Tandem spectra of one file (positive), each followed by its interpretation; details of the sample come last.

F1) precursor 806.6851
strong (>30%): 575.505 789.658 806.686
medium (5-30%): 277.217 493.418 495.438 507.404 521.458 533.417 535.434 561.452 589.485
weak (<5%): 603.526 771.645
Tentative composition C49H92NO7+. Retention 8.6 min.
Assigned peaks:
  806.686: C49H92NO7+ (precursor)
  789.658: C49H89O7+
  603.526: C38H69NO4+•
  589.485: C37H65O5+
  575.505: C37H67O4+
  561.452: C35H61O5+
  535.434: C33H59O5+
  521.458: C33H61O4+
  507.404: C31H55O5+
  277.217: C18H29O2+

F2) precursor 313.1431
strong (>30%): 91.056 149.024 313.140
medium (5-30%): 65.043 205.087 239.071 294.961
[M+H]+ of C19H20O4; probably Benzyl butyl phthalate, CCCCOC(=O)c1ccccc1C(=O)OCc1ccccc1 or a near isomer. Retention 18.1 min.
Structure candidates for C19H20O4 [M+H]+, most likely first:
  Benzyl butyl phthalate, CCCCOC(=O)c1ccccc1C(=O)OCc1ccccc1 (0.45)
  something else (0.55)
Assigned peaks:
  239.071: C15H11O3+
  205.087: C12H13O3+
  149.024: C8H5O3+

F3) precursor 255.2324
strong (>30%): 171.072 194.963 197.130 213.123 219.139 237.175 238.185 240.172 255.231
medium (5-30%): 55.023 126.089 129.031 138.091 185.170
Formula: undetermined. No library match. Retention 17.9 min.

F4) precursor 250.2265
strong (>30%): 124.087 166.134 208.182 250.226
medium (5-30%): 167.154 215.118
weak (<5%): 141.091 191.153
Ranked ion formulas (unconfirmed): C15H28N3+ 0.68. Top candidate: [M+H]+ of C15H27N3. Under C15H28N3+: fragment formulas: 208.182 C12H22N3+, 167.154 C10H19N2+, 166.134 C9H16N3+, 124.087 C6H10N3+. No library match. Retention 5.0 min.

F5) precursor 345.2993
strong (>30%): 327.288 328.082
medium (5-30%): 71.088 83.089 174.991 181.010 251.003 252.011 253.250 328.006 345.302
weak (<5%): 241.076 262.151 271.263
Ion formula C20H41O4+; adduct and structure open. A better scan would help confirm this. Retention 3.1 min.

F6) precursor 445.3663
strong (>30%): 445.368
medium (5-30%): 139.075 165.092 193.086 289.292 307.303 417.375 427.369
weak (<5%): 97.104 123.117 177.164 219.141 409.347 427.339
Tentative composition C29H49O3+. Retention 6.7 min.

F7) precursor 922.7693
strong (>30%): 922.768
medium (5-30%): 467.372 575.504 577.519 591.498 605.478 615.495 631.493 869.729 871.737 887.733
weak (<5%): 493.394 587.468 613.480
Likely formula C55H100O9 ([M+NH4]+, ion C55H104NO9+). Retention 8.1 min.
Assigned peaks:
  922.768: C55H104NO9+ (precursor)
  887.733: C55H99O8+
  869.729: C55H97O7+
  605.478: C37H65O6+
  591.498: C37H67O5+
  577.519: C37H69O4+
  575.504: C37H67O4+
  493.394: C33H51NO2+•
  467.372: C28H51O5+

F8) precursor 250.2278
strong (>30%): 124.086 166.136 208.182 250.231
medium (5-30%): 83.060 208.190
Mass differences fit C3H6 to 208.182. By mass alone: 83.060 C4H7N2+. Formula: undetermined. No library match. Retention 3.5 min.

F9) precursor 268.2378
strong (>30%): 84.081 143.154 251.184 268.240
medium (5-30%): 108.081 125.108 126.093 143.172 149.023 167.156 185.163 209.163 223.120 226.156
Tentative composition C15H30N3O+. Another ion of the same compound would help confirm this. Retention 18.2 min.

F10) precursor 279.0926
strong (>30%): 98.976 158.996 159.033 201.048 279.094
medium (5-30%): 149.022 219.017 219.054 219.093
Ion formula C18H16OP+; adduct and structure open. Much of the strong signal is not assigned to this ion. Retention 18.3 min.

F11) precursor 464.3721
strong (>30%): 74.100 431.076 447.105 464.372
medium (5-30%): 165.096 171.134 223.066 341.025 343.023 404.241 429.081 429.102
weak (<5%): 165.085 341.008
Ion formula C28H50NO4+; adduct and structure open. A better scan would help confirm this. Retention 3.9 min.

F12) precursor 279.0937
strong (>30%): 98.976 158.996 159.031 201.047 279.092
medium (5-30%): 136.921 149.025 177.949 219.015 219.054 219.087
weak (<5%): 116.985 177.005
Ion formula C18H16OP+; adduct and structure open. Much of the strong signal is not assigned to this ion. Retention 18.1 min.

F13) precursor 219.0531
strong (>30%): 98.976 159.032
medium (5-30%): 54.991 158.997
Reads as metal adduct ion. Retention 18.4 min.

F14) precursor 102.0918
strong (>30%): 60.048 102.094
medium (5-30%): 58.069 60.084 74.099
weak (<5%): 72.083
Tentative composition C5H12NO+. Retention 17.9 min.

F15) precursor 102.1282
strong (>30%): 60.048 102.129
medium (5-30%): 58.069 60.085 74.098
Tentative composition C6H16N+. Retention 3.3 min.

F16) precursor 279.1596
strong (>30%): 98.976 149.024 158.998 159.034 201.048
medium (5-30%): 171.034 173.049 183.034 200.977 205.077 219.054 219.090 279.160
Probably not a sample metabolite as such: calcium adduct ion, CaC10H27N2O4+. Retention 3.5 min.

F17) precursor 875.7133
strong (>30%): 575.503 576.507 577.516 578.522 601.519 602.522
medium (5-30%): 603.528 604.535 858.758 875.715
Tentative composition C55H96NaO6+. Retention 11.7 min.
Assigned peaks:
  875.715: C55H96NaO6+ (precursor)
  577.516: C35H70NaO4+

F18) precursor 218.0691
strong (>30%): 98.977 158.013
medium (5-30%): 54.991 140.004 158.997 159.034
Probably not a sample metabolite as such: calcium adduct ion, CaC7H16NO4+. Retention 18.2 min.

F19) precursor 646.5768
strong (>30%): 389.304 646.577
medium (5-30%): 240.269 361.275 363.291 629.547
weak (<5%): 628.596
Tentative composition C41H76NO4+. Retention 8.3 min.
Assigned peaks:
  646.577: C41H76NO4+ (precursor)
  389.304: C25H41O3+
  363.291: C23H39O3+
  361.275: C23H37O3+
  240.269: C16H34N+

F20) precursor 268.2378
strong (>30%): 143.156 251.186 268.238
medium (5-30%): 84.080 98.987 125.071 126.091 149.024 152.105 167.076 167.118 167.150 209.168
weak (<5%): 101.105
Tentative composition C15H30N3O+. Another ion of the same compound would help confirm this. Much of the strong signal is not assigned to this ion. Retention 3.5 min.

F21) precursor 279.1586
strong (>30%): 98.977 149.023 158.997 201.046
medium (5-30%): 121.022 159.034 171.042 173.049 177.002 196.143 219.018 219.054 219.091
Tentative composition C16H23O4+. May be an in-source fragment. Retention 3.7 min.

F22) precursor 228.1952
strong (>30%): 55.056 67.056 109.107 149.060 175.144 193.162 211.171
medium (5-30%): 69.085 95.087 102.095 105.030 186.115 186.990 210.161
Mass differences fit NH3 to 211.171. Formula: undetermined. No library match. Retention 3.3 min.

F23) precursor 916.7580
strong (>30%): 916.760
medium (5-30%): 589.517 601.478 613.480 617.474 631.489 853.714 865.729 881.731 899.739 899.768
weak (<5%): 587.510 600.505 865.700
Tentative composition C56H102NO8+. Retention 8.8 min.
Assigned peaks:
  916.760: C56H102NO8+ (precursor)
  899.739: C56H99O8+
  881.731: C56H97O7+
  853.714: C54H95NO6+•
  613.480: C39H65O5+
  589.517: C38H69O4+

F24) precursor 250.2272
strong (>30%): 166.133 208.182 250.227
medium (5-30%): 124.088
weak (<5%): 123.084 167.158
Likely formula C15H27N3 ([M+H]+, ion C15H28N3+). Retention 18.2 min.
Assigned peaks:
  250.227: C15H28N3+ (precursor)
  208.182: C12H22N3+
  166.133: C9H16N3+
  124.088: C6H10N3+

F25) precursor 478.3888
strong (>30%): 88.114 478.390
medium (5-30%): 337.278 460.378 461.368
Tentative composition C29H52NO4+. A better scan would help confirm this. Retention 4.1 min.

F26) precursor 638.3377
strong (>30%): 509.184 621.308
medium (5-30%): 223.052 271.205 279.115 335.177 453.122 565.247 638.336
Tentative composition C33H54NO7P2+. Retention 4.6 min.
Structure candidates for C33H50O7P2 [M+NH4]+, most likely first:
  CC(C)(C)c1ccc(OP2OCC3(CO2)COP(=O)(Oc2ccc(C(C)(C)C)cc2C(C)(C)C)OC3)c(C(C)(C)C)c1 (0.38)
  something else (0.62)
Assigned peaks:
  638.336: C33H54NO7P2+ (precursor)
  621.308: C33H51O7P2+
  565.247: C29H43O7P2+
  509.184: C25H35O7P2+
  453.122: C21H27O7P2+
  279.115: C15H20O3P+
  271.205: C19H27O+
  223.052: C11H12O3P+

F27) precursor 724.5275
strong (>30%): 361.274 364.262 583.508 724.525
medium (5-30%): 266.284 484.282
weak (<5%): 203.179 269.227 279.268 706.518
A weak lead: PE O-36:5, C41H74NO7P, [M+H]+. Retention 6.6 min.
Assigned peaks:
  724.525: C41H75NO7P+ (precursor)
  706.518: C41H73NO6P+
  583.508: C39H67O3+
  484.282: C25H43NO6P+
  364.262: C18H39NO4P+
  361.274: C23H37O3+
  279.268: C19H35O+
  269.227: C20H29+
  266.284: C18H36N+
  203.179: C15H23+

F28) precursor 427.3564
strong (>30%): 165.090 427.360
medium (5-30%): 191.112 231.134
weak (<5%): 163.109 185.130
Ion formula C29H47O2+; adduct and structure open. A better scan would help confirm this. Retention 5.1 min.
Structure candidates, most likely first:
  CC(C)=CCCC(C)=CCCC(C)CCCC1(C)CCc2c(C)c(O)c(C)c(C)c2O1 as [M+H]+ (0.23)
  Cc1c(C)c2c(c(C)c1O)CC(=O)C(C)(CCCC(C)CCCC(C)CCCC(C)C)O2 as [M+H-H2O]+ (0.06)
  something else (0.71)
Assigned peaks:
  427.360: C29H47O2+ (precursor)
  165.090: C10H13O2+

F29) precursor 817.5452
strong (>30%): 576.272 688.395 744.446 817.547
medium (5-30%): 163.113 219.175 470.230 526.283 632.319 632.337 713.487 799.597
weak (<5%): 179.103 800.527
Tentative composition C48H73N4O7+. A better scan would help confirm this. Retention 5.0 min.
Assigned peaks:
  817.547: C48H73N4O7+ (precursor)
  800.527: C48H70N3O7+
  688.395: C40H54N3O7+
  632.337: C36H46N3O7+
  576.272: C32H38N3O7+
  526.283: C30H40NO7+
  470.230: C25H32N3O6+
  219.175: C15H23O+
  179.103: C6H15N2O4+
  163.113: C11H15O+

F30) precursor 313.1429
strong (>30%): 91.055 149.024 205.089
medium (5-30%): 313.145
[M+H]+ of C19H20O4; probably Benzyl butyl phthalate, CCCCOC(=O)c1ccccc1C(=O)OCc1ccccc1 or a near isomer. Retention 17.9 min.
Structure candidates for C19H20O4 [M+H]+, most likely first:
  Benzyl butyl phthalate, CCCCOC(=O)c1ccccc1C(=O)OCc1ccccc1 (0.45)
  something else (0.55)
Assigned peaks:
  313.145: C19H21O4+ (precursor)
  149.024: C8H5O3+
  91.055: C7H7+

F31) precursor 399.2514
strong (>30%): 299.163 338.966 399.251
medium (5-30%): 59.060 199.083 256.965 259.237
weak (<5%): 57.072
Tentative composition C18H40O7P+. Retention 3.5 min.

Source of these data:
This injection: method: positive ion mode; run type: pooled QC
Data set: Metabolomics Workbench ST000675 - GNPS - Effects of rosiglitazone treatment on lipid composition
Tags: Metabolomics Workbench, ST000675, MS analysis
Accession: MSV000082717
